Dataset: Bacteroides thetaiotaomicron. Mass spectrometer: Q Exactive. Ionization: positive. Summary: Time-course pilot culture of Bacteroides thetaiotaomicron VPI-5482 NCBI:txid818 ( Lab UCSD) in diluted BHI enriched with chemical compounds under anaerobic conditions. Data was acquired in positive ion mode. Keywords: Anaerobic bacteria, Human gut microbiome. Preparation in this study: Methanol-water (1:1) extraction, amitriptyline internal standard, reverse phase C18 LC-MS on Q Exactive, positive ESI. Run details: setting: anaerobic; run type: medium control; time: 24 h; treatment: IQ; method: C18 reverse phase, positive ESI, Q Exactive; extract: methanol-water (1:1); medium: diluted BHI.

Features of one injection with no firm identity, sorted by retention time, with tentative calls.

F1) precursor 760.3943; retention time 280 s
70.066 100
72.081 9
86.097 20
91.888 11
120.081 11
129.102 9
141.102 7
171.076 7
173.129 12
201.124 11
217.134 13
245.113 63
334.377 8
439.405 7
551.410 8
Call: Ion formula probably C36H54N7O11+.
Peaks: 70.066 C4H8N+; 72.081 C4H10N+; 86.097 C5H12N+; 120.081 C8H10N+; 129.102 C6H13N2O+; 141.102 C7H13N2O+; 171.076 C7H11N2O3+; 173.129 C8H17N2O2+; 201.124 C9H17N2O3+; 217.134 C13H17N2O+; 245.113 C10H17N2O5+; 439.405 C30H51N2+; 551.410 C32H51N6O2+

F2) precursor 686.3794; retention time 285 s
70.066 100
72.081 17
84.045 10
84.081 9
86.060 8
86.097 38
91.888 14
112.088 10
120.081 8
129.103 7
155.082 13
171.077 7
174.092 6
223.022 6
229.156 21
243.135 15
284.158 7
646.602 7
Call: Small ions: 171.077 C7H11N2O3+, 155.082 C7H11N2O2+, 129.103 C6H13N2O+, 120.081 C8H10N+, 86.097 C5H12N+, 86.060 C4H8NO+, 84.081 C5H10N+, 84.045 C4H6NO+, 72.081 C4H10N+, 70.066 C4H8N+. Possible markers: 86.097 (leucine or isoleucine immonium), 70.066 (proline immonium).

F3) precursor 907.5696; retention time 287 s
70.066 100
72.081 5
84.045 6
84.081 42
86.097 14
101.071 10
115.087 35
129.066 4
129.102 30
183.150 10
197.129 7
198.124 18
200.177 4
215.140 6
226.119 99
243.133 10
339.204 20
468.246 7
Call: Small ions: 129.102 C6H13N2O+, 115.087 C5H11N2O+, 101.071 C4H9N2O+, 86.097 C5H12N+, 84.081 C5H10N+, 84.045 C4H6NO+, 72.081 C4H10N+, 70.066 C4H8N+. Possible markers: 84.081 (lysine or pipecolate immonium), 70.066 (proline immonium).

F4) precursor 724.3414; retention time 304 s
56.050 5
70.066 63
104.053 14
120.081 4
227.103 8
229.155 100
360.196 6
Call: Small ions: 70.066 C4H8N+, 56.050 C3H6N+. Possible markers: 70.066 (proline immonium).

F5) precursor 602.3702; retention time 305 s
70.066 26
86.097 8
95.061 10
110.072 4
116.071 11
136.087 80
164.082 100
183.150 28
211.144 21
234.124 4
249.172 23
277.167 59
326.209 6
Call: Small ions: 136.087 C7H10N3+, 116.071 C5H10NO2+, 95.061 C5H7N2+, 86.097 C5H12N+, 70.066 C4H8N+. Possible markers: 70.066 (proline immonium).

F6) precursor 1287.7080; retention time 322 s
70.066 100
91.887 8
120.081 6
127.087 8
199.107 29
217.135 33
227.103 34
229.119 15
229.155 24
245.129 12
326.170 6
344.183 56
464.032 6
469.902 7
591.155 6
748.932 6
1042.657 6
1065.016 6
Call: Small ions: 120.081 C8H10N+, 70.066 C4H8N+. Possible markers: 70.066 (proline immonium).

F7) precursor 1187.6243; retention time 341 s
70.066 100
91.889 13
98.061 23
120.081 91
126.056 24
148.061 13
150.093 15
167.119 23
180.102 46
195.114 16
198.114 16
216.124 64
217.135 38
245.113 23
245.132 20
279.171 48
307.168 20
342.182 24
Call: Small ions: 126.056 C6H8NO2+, 120.081 C8H10N+, 98.061 C5H8NO+, 70.066 C4H8N+. Possible markers: 120.081 (phenylalanine immonium), 70.066 (proline immonium).

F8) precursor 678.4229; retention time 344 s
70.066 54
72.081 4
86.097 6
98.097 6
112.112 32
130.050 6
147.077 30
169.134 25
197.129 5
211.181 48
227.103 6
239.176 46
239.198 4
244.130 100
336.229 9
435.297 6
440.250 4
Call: Ion formula probably C33H56N7O8+.
Peaks: 70.066 C4H8N+; 72.081 C4H10N+; 86.097 C5H12N+; 98.097 C6H12N+; 112.112 C7H14N+; 130.050 C5H8NO3+; 147.077 C5H11N2O3+; 169.134 C9H17N2O+; 197.129 C10H17N2O2+; 211.181 C12H23N2O+; 227.103 C10H15N2O4+; 239.176 C13H23N2O2+; 239.198 C11H23N6+; 244.130 C10H18N3O4+; 336.229 C18H30N3O3+; 440.250 C20H34N5O6+
